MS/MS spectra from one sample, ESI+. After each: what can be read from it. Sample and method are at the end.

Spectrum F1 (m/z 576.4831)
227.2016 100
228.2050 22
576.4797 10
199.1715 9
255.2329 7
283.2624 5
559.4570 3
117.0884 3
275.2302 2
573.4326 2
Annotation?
[M+NH4]+ of C32H62O7; a weak lead is CCCCCCCCCCCC(=O)OCCOCCOCCOCCOC(=O)CCCCCCCCCCC or something close to it. Likely class: Glycerolipids. Estimated probability 0.64. Elutes at 554 s.
Structure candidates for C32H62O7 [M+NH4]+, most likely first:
- CCCCCCCCCCCC(=O)OCCOCCOCCOCCOC(=O)CCCCCCCCCCC: 64%
- something else: 36%
Fragment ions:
- 576.4797 precursor
- 283.2624 C18H35O2+
- 255.2329 C16H31O2+
- 227.2016 C14H27O2+
- 199.1715 C12H23O2+

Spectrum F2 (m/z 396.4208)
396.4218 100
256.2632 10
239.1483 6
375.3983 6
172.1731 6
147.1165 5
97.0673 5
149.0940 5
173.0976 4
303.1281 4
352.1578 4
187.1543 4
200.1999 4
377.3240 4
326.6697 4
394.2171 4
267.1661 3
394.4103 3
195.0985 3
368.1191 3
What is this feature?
Tentative composition C26H54NO+. Elutes at 564 s.

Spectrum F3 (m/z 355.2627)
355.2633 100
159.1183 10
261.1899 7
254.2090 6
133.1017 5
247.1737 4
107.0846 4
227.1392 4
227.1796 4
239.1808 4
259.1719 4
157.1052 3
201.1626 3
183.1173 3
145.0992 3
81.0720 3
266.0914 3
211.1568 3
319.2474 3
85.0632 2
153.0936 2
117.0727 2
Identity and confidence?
Tentative composition C24H35O2+. Elutes at 565 s.

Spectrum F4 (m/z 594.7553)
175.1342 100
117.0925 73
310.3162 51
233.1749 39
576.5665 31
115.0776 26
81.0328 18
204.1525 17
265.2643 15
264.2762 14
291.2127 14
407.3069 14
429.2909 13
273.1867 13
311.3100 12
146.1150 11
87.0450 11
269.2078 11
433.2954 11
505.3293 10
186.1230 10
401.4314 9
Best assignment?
Fragments with one fitting formula: 117.0925 C6H13O2+, 87.0450 C4H7O2+. Elutes at 557 s.

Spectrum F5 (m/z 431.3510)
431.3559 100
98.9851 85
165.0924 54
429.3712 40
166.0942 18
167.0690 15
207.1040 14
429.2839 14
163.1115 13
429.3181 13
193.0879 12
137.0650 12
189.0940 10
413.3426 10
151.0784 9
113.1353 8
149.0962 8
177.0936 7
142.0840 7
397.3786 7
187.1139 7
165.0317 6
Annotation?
Tentative composition C28H47O3+. This scan alone may not settle the call. Elutes at 555 s.

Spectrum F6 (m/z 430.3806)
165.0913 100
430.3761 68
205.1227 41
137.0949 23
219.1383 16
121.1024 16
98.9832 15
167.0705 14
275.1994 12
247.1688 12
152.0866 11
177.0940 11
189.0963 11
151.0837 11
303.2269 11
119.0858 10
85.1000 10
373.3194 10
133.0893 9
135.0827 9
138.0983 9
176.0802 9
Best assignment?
Fragments with one fitting formula: 121.1024 C9H13+, 119.0858 C9H11+. Candidate ion formulas, none certain: C27H48N3O+ 0.12. Elutes at 564 s.

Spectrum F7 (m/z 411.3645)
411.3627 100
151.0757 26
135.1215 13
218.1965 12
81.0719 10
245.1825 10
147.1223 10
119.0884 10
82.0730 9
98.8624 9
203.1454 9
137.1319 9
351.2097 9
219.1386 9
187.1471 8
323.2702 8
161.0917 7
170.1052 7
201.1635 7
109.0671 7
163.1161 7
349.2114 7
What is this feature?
The ion is C29H47O+. This scan alone may not settle the call. Elutes at 566 s.

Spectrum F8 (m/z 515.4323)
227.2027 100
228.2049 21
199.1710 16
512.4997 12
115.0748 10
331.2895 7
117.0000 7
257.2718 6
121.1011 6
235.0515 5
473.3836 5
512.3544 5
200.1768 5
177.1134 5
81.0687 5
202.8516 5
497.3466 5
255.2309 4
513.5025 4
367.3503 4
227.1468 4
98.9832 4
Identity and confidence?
Tentative composition C30H59O6+. Estimated probability 0.81. Elutes at 557 s.
Structure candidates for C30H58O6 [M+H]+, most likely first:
- 2-[2-(2-dodecanoyloxyethoxy)ethoxy]ethyl dodecanoate, CCCCCCCCCCCC(=O)OCCOCCOCCOC(=O)CCCCCCCCCCC: 14%
- octyl 6-[2-(6-octoxy-6-oxohexoxy)ethoxy]hexanoate, CCCCCCCCOC(=O)CCCCCOCCOCCCCCC(=O)OCCCCCCCC: 3%
- CCCCCC(CC)C(CC)C(=O)OCCOCCOCCOC(=O)C(CC)C(CC)CCCCC: 3%
- something else: 80%
Fragment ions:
- 473.3836 C27H53O6+ (C3H6 lost)
- 227.2027 C14H27O2+
- 199.1710 C12H23O2+
- 121.1011 C9H13+
- 115.0748 C6H11O2+

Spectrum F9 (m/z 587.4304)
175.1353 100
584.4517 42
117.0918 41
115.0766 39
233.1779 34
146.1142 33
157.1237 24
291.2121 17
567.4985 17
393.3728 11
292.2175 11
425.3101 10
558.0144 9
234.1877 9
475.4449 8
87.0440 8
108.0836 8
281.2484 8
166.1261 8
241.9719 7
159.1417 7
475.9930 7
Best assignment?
Fragments with one fitting formula: 157.1237 C9H17O2+, 115.0766 C6H11O2+, 87.0440 C4H7O2+. Elutes at 556 s.

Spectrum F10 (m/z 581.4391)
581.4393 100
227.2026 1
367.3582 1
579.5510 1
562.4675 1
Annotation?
Tentative composition C32H62NaO7+. This ion alone may not settle the call. Estimated probability 0.82. Elutes at 552 s.
Fragment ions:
- 581.4393 precursor
- 367.3582 C24H47O2+
- 227.2026 C14H27O2+

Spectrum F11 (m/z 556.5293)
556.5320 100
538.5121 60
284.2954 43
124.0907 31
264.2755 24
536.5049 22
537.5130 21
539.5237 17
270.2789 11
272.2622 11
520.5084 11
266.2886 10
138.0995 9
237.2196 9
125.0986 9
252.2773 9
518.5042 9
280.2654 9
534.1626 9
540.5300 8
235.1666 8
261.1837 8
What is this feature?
The ion is C34H70NO4+. This scan alone may not settle the call. Elutes at 561 s.

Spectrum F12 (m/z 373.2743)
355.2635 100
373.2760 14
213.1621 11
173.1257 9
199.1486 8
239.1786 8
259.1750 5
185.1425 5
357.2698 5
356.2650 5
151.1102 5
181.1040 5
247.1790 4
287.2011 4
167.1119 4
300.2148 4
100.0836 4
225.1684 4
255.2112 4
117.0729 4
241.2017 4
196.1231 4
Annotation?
C24H37O3+; most likely C24H36O3 as [M+H]+. No structure assigned. Likely class: Steroids and steroid derivatives. Estimated probability 0.90. Elutes at 565 s.
Fragment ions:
- 373.2760 precursor
- 355.2635 C24H35O2+ (H2O lost)
- 287.2011 C19H27O2+ (C5H10O lost)
- 199.1486 C15H19+

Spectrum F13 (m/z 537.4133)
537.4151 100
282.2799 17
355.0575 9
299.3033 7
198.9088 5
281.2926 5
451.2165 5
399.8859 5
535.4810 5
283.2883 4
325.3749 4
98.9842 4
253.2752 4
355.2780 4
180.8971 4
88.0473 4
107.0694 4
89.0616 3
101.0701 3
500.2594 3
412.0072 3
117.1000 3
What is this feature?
Tentative composition C30H58NaO6+. This ion alone may not settle the call. Elutes at 559 s.

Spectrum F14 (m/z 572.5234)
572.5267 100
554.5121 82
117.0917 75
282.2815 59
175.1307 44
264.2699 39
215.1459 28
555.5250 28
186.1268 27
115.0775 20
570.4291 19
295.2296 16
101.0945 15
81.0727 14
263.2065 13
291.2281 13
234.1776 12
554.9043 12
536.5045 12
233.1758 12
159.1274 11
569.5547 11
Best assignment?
Tentative composition C34H70NO5+. Elutes at 549 s.

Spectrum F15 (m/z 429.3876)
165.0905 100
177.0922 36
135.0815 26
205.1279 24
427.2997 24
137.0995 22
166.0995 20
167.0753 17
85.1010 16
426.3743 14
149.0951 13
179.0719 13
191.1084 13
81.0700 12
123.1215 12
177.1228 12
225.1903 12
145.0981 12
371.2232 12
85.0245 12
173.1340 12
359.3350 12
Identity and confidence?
Fragments with one fitting formula: 173.1340 C13H17+, 85.1010 C6H13+, 81.0700 C6H9+. Elutes at 556 s.

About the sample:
Sample origin: Homo sapiens
MS platform: maXis impact HD
Preparation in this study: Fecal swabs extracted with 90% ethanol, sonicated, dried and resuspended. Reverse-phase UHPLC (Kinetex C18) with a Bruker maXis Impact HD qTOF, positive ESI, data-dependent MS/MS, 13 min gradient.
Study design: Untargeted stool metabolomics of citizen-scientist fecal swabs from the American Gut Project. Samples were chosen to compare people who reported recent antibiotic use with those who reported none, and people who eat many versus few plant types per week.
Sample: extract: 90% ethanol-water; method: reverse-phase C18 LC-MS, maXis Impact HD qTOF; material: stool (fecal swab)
Title: American Gut Phase 1 - Metabolomics
Accession: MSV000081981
